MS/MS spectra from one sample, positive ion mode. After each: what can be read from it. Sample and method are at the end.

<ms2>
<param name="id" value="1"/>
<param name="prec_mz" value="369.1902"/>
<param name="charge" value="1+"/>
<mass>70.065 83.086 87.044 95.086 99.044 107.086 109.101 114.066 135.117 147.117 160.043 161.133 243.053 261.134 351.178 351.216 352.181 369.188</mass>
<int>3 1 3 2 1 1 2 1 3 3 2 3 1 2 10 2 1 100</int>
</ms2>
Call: Small ions: 161.133 C12H17+, 147.117 C11H15+, 135.117 C10H15+, 109.101 C8H13+, 107.086 C8H11+, 95.086 C7H11+, 87.044 C4H7O2+, 83.086 C6H11+, 70.065 C4H8N+. Commonly read as 70.065 (proline immonium), though other structures fit. Formula candidates: C13H30N4O6P+ (87% of fragment height). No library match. Retention time: 112 s.

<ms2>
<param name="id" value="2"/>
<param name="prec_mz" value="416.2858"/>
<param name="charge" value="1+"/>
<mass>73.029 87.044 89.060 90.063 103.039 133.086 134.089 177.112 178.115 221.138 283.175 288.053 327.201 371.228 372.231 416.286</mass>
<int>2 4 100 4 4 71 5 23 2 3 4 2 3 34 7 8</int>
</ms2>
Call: Ion C18H42NO9+, likely [M+NH4]+ of C18H38O9; structure open. Likely class: Organooxygen compounds. (p = 0.84). Retention time: 109 s.
Annotated peaks: 416.286 C18H42NO9+ precursor | 371.228 C16H35O9+ | 177.112 C8H17O4+ | 133.086 C6H13O3+ | 89.060 C4H9O2+
Candidates for C18H38O9 [M+NH4]+, with the chance of each: 3,6,9,12,15,18,21,24-octaoxahexacosan-1-ol, CCOCCOCCOCCOCCOCCOCCOCCOCCO 0.41 | not listed 0.59

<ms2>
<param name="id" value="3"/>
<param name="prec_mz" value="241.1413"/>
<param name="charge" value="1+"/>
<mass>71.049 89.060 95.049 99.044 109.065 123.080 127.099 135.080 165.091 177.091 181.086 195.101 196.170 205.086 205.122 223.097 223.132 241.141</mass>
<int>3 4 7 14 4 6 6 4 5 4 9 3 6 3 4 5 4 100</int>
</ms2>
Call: Ion C11H22NaO4+, likely [M+Na]+ of C11H22O4; structure open. This ion alone may not settle the call. (p = 0.88). Retention time: 104 s.
Annotated peaks: 241.141 C11H22NaO4+ precursor | 135.080 C9H11O+ | 123.080 C8H11O+ | 109.065 C7H9O+ | 99.044 C5H7O2+ | 95.049 C6H7O+ | 89.060 C4H9O2+ | 71.049 C4H7O+

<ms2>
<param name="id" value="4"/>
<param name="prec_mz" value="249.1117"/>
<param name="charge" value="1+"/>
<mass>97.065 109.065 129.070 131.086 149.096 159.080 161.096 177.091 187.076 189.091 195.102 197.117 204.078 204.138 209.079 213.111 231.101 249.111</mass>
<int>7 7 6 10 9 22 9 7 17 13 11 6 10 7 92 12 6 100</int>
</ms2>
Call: Ion C14H17O4+, likely [M+H]+ of C14H16O4; structure open. Retention time: 112 s.

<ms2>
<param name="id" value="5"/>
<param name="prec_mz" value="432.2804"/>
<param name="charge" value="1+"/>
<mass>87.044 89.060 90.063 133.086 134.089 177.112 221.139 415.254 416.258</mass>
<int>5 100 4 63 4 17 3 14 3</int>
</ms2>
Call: Likely Nonaethylene glycol, OCCOCCOCCOCCOCCOCCOCCOCCOCCO (C18H38O10, [M+NH4]+). Likely class: Organooxygen compounds. (p = 0.88). Retention time: 114 s.
Annotated peaks: 415.254 C18H39O10+ | 177.112 C8H17O4+ | 133.086 C6H13O3+ | 89.060 C4H9O2+ | 87.044 C4H7O2+
Candidates for C18H38O10 [M+NH4]+, with the chance of each: Nonaethylene glycol, OCCOCCOCCOCCOCCOCCOCCOCCOCCO 0.88 | not listed 0.12

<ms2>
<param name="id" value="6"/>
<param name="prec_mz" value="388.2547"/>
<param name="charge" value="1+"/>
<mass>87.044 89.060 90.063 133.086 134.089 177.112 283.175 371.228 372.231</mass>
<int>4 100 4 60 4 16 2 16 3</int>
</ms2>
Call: Likely Octaethylene glycol, OCCOCCOCCOCCOCCOCCOCCOCCO (C16H34O9, [M+NH4]+). Likely class: Organooxygen compounds. (p = 0.90). Retention time: 107 s.
Annotated peaks: 371.228 C16H35O9+ | 177.112 C8H17O4+ | 133.086 C6H13O3+ | 89.060 C4H9O2+
Candidates for C16H34O9 [M+NH4]+, with the chance of each: Octaethylene glycol, OCCOCCOCCOCCOCCOCCOCCOCCO 0.90 | not listed 0.10

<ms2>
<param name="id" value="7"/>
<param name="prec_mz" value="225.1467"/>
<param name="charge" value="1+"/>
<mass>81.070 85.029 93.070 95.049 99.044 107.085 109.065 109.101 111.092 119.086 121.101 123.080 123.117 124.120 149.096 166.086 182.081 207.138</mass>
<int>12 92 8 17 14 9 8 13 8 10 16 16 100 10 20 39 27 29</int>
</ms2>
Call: Ion C13H21O3+, likely [M+H]+ of C13H20O3; structure open. (p = 0.89). Retention time: 106 s.
Annotated peaks: 207.138 C13H19O2+ | 149.096 C10H13O+ | 123.117 C9H15+ | 123.080 C8H11O+ | 121.101 C9H13+ | 119.086 C9H11+ | 109.101 C8H13+ | 109.065 C7H9O+ | 107.085 C8H11+ | 99.044 C5H7O2+ | 95.049 C6H7O+ | 93.070 C7H9+ | 85.029 C4H5O2+ | 81.070 C6H9+

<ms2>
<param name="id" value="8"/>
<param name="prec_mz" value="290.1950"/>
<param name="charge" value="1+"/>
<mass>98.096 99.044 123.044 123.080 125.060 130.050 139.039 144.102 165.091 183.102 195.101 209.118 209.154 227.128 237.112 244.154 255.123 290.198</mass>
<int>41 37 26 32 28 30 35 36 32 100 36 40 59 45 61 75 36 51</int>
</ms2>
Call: Tentative composition C14H28NO5+. This ion alone may not settle the call. (p = 0.69). Retention time: 109 s.
Annotated peaks: 290.198 C14H28NO5+ precursor | 244.154 C12H22NO4+ | 227.128 C12H19O4+ | 209.154 C13H21O2+ | 209.118 C12H17O3+ | 195.101 C11H15O3+ | 144.102 C7H14NO2+ | 139.039 C7H7O3+ | 130.050 C5H8NO3+ | 125.060 C7H9O2+ | 123.080 C8H11O+ | 123.044 C7H7O2+ | 99.044 C5H7O2+ | 98.096 C6H12N+

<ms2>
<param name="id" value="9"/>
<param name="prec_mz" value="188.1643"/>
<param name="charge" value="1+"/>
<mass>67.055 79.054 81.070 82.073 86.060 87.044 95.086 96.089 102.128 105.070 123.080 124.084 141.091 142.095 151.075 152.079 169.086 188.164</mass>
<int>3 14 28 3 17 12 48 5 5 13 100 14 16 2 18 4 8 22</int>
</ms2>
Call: Ion formula C10H22NO2+; adduct and structure open. Much of the strong signal is not assigned to this ion. Retention time: 110 s.

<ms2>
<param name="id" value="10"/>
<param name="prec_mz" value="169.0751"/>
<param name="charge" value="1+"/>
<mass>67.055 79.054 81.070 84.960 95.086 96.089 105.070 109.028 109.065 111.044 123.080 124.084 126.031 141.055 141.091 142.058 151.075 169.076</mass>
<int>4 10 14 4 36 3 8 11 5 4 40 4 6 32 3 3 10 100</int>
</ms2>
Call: Small ions: 105.070 C8H9+, 95.086 C7H11+, 79.054 C6H7+, 67.055 C5H7+. Formula: undetermined. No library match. Retention time: 110 s.

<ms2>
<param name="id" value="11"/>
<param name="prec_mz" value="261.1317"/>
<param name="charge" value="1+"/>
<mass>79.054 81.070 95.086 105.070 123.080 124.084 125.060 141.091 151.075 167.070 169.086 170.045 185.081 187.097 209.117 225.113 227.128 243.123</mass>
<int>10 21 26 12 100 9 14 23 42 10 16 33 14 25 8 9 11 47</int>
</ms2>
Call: Tentative composition C12H21O6+. This ion alone may not settle the call. (p = 0.71). Retention time: 111 s.
Annotated peaks: 243.123 C12H19O5+ | 225.113 C12H17O4+ | 187.097 C9H15O4+ | 185.081 C9H13O4+ | 169.086 C9H13O3+ | 167.070 C9H11O3+ | 151.075 C9H11O2+ | 141.091 C8H13O2+ | 125.060 C7H9O2+ | 123.080 C8H11O+ | 105.070 C8H9+ | 95.086 C7H11+ | 81.070 C6H9+ | 79.054 C6H7+

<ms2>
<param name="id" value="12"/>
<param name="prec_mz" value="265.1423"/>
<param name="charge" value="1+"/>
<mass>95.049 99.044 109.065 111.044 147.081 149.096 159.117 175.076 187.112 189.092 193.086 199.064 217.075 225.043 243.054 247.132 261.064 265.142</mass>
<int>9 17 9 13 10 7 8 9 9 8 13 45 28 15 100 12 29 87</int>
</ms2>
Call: Ion formula C15H21O4+; adduct and structure open. This scan alone may not settle the call. Retention time: 111 s.

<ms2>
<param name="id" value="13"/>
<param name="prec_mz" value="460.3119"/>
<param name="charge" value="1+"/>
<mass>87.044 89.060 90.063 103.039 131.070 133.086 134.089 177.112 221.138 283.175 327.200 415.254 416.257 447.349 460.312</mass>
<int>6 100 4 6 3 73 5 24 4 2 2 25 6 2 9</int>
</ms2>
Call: Tentatively PEG-10EO, CCOCCOCCOCCOCCOCCOCCOCCOCCOCCO (C20H42O10, [M+NH4]+). Likely class: Organooxygen compounds. (p = 0.55). Retention time: 114 s.
Annotated peaks: 460.312 C20H46NO10+ precursor | 415.254 C18H39O10+ | 177.112 C8H17O4+ | 133.086 C6H13O3+ | 103.039 C4H7O3+ | 89.060 C4H9O2+ | 87.044 C4H7O2+
Candidates for C20H42O10 [M+NH4]+, with the chance of each: PEG-10EO, CCOCCOCCOCCOCCOCCOCCOCCOCCOCCO 0.55 | not listed 0.45

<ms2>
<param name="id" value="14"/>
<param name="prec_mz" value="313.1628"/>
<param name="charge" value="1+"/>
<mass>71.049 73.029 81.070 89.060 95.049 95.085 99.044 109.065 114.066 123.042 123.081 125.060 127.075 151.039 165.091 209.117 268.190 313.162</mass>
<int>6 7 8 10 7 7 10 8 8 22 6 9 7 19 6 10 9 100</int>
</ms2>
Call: Small ions: 95.085 C7H11+, 89.060 C4H9O2+, 81.070 C6H9+, 73.029 C3H5O2+. Commonly read as 89.060 (polyethylene glycol unit), though other structures fit. Formula: undetermined. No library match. Retention time: 113 s.

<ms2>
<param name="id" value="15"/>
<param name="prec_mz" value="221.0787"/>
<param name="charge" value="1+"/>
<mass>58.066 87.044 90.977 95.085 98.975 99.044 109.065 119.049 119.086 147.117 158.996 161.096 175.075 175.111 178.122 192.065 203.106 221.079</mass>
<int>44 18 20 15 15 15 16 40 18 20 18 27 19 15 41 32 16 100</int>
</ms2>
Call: Tentative composition C10H14NaO4+. Retention time: 108 s.

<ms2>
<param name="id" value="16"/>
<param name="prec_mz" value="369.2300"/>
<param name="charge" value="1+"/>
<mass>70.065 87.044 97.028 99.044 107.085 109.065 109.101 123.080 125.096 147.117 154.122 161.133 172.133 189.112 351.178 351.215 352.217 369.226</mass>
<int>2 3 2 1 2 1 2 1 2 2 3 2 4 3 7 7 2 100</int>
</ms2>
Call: Small ions: 161.133 C12H17+, 147.117 C11H15+, 109.101 C8H13+, 107.085 C8H11+, 87.044 C4H7O2+, 70.065 C4H8N+. Commonly read as 70.065 (proline immonium), though other structures fit. Formula: undetermined. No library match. Retention time: 116 s.

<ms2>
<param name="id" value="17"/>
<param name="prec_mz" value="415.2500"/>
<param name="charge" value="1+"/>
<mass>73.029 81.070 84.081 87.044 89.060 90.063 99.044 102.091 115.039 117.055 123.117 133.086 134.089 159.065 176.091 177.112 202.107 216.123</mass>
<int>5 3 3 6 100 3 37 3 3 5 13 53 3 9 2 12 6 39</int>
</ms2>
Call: Likely Nonaethylene glycol, OCCOCCOCCOCCOCCOCCOCCOCCOCCO (C18H38O10, [M+H]+). (p = 0.86). Retention time: 114 s.
Annotated peaks: 177.112 C8H17O4+ | 159.065 C7H11O4+ | 133.086 C6H13O3+ | 123.117 C9H15+ | 117.055 C5H9O3+ | 99.044 C5H7O2+ | 89.060 C4H9O2+ | 87.044 C4H7O2+ | 73.029 C3H5O2+
Candidates for C18H38O10 [M+H]+, with the chance of each: Nonaethylene glycol, OCCOCCOCCOCCOCCOCCOCCOCCOCCO 0.86 | not listed 0.14

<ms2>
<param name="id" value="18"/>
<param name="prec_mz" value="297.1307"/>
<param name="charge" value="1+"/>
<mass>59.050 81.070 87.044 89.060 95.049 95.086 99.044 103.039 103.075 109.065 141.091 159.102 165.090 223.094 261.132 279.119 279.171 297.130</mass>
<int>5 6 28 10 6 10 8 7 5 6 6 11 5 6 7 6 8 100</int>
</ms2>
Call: Ion C13H22NaO6+, likely [M+Na]+ of C13H22O6; structure open. (p = 0.81). Retention time: 108 s.
Annotated peaks: 297.130 C13H22NaO6+ precursor | 279.119 C13H20NaO5+ | 223.094 C10H16NaO4+ | 165.090 C10H13O2+ | 159.102 C8H15O3+ | 141.091 C8H13O2+ | 109.065 C7H9O+ | 103.075 C5H11O2+ | 103.039 C4H7O3+ | 99.044 C5H7O2+ | 95.086 C7H11+ | 95.049 C6H7O+ | 89.060 C4H9O2+ | 87.044 C4H7O2+ | 81.070 C6H9+ | 59.050 C3H7O+

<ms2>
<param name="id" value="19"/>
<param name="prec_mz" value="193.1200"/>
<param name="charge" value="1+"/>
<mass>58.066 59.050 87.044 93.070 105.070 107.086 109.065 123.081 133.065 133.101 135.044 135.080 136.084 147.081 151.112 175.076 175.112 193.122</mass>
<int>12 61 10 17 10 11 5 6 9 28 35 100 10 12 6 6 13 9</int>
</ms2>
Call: Ion C12H17O2+, likely [M+H]+ of C12H16O2; structure open. (p = 0.72). Retention time: 105 s.
Annotated peaks: 193.122 C12H17O2+ precursor | 175.112 C12H15O+ | 151.112 C10H15O+ | 147.081 C10H11O+ | 135.080 C9H11O+ | 135.044 C8H7O2+ | 133.101 C10H13+ | 133.065 C9H9O+ | 123.081 C8H11O+ | 109.065 C7H9O+ | 107.086 C8H11+ | 105.070 C8H9+ | 93.070 C7H9+ | 87.044 C4H7O2+ | 59.050 C3H7O+

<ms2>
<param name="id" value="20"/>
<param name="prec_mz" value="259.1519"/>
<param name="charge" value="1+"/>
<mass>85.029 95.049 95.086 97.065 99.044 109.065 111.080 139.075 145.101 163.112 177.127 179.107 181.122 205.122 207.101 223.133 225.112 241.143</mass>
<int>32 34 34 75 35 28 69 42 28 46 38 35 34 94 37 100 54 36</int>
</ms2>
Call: Tentative composition C13H23O5+. This scan alone may not settle the call. (p = 0.61). Retention time: 113 s.
Annotated peaks: 241.143 C13H21O4+ | 225.112 C12H17O4+ | 223.133 C13H19O3+ | 207.101 C12H15O3+ | 205.122 C13H17O2+ | 181.122 C11H17O2+ | 179.107 C11H15O2+ | 177.127 C12H17O+ | 163.112 C11H15O+ | 145.101 C11H13+ | 139.075 C8H11O2+ | 111.080 C7H11O+ | 109.065 C7H9O+ | 99.044 C5H7O2+ | 97.065 C6H9O+ | 95.086 C7H11+ | 95.049 C6H7O+ | 85.029 C4H5O2+

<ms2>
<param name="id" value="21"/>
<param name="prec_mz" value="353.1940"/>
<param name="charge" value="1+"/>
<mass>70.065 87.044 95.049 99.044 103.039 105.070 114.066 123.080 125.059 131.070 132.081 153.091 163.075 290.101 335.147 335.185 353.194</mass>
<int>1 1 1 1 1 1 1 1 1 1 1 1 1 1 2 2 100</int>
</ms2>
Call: Mass differences fit H2O to 335.185. Small ions: 132.081 C9H10N+, 105.070 C8H9+, 103.039 C4H7O3+, 87.044 C4H7O2+, 70.065 C4H8N+. Commonly read as 70.065 (proline immonium), though other structures fit. Formula: undetermined. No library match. Retention time: 115 s.

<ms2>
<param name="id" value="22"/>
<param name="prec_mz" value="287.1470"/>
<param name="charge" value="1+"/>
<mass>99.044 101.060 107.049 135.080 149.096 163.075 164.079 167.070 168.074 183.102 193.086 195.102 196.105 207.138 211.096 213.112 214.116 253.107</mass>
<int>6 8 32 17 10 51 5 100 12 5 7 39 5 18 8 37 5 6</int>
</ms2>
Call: Ion C14H23O6+, likely [M+H]+ of C14H22O6; structure open. (p = 0.86). Retention time: 109 s.
Annotated peaks: 253.107 C13H17O5+ | 213.112 C11H17O4+ | 211.096 C11H15O4+ | 207.138 C13H19O2+ | 195.102 C11H15O3+ | 193.086 C11H13O3+ | 183.102 C10H15O3+ | 167.070 C9H11O3+ | 149.096 C10H13O+ | 135.080 C9H11O+ | 107.049 C7H7O+ | 101.060 C5H9O2+ | 99.044 C5H7O2+
Candidates for C14H22O6 [M+H]+, with the chance of each: COc1cc(CCCO)cc(OC)c1OC(CO)CO 0.14 | not listed 0.86

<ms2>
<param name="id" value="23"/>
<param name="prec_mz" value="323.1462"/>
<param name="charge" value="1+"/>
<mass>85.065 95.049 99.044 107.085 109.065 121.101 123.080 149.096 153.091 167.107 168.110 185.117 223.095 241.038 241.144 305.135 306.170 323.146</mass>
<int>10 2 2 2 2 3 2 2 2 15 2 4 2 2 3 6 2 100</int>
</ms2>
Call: Tentative composition C15H24NaO6+. This scan alone may not settle the call. (p = 0.80). Retention time: 103 s.
Annotated peaks: 323.146 C15H24NaO6+ precursor | 305.135 C15H22NaO5+ | 241.144 C13H21O4+ | 223.095 C10H16NaO4+ | 185.117 C10H17O3+ | 167.107 C10H15O2+ | 153.091 C9H13O2+ | 149.096 C10H13O+ | 123.080 C8H11O+ | 121.101 C9H13+ | 109.065 C7H9O+ | 107.085 C8H11+ | 99.044 C5H7O2+ | 95.049 C6H7O+ | 85.065 C5H9O+

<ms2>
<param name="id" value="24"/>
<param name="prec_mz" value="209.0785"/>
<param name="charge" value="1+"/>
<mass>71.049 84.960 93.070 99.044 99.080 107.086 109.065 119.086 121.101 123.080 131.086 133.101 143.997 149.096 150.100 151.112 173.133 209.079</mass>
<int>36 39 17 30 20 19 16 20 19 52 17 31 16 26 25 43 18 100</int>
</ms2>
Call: Tentative composition C9H14NaO4+. (p = 0.56). Retention time: 114 s.
Annotated peaks: 209.079 C9H14NaO4+ precursor | 123.080 C8H11O+ | 109.065 C7H9O+ | 107.086 C8H11+ | 99.080 C6H11O+ | 99.044 C5H7O2+ | 93.070 C7H9+ | 71.049 C4H7O+

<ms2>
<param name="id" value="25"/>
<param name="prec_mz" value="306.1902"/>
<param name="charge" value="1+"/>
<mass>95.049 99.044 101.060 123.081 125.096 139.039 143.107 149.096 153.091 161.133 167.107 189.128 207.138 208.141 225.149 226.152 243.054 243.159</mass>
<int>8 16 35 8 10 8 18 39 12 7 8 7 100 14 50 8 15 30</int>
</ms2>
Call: Ion C14H28NO6+, likely [M+NH4]+ of C14H24O6; structure open. (p = 0.88). Retention time: 112 s.
Annotated peaks: 243.159 C13H23O4+ | 225.149 C13H21O3+ | 207.138 C13H19O2+ | 189.128 C13H17O+ | 167.107 C10H15O2+ | 161.133 C12H17+ | 153.091 C9H13O2+ | 149.096 C10H13O+ | 143.107 C8H15O2+ | 139.039 C7H7O3+ | 125.096 C8H13O+ | 123.081 C8H11O+ | 101.060 C5H9O2+ | 99.044 C5H7O2+ | 95.049 C6H7O+

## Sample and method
Sample origin: Homo sapiens
Mass spectrometer: Q Exactive
Time: day 1
Extract: ethanol-water (9:1)
Material: feces
Method: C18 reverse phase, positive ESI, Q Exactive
Tags: SEED, untargeted metabolomics, fecal
